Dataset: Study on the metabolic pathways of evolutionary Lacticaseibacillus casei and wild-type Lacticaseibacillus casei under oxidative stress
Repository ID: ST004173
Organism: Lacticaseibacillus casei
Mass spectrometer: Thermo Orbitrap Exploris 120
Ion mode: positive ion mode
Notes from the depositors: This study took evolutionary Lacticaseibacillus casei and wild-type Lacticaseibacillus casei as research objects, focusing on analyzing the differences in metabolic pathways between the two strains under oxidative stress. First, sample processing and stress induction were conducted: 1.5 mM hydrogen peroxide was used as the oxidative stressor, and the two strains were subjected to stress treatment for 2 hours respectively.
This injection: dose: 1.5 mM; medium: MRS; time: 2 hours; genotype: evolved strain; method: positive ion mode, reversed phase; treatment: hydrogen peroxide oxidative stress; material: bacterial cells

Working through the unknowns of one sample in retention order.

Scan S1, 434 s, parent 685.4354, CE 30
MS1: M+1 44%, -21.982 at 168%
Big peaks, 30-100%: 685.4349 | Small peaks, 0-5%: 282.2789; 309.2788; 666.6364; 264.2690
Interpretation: The ion is C42H63NaO4P+. Another ion of the same compound would help confirm this.

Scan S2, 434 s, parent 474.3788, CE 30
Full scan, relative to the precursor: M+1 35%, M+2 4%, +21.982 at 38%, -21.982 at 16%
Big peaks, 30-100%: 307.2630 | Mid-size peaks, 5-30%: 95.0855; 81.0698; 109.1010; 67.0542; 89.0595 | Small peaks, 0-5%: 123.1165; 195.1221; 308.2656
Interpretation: C26H52NO6+; most likely C26H48O6 as [M+NH4]+. No structure assigned. Some main peaks are unassigned, so the spectrum may be mixed.

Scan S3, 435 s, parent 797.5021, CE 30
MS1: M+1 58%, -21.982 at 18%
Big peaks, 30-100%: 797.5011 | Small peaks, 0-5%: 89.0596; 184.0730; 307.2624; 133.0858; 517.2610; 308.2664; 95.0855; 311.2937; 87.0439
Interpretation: Small ions: 133.0858 C6H13O3+, 95.0855 C7H11+, 89.0596 C4H9O2+, 87.0439 C4H7O2+. Often a marker: 133.0858 (polyethylene glycol unit), 89.0596 (polyethylene glycol unit); isomers are possible. Formula: undetermined. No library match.
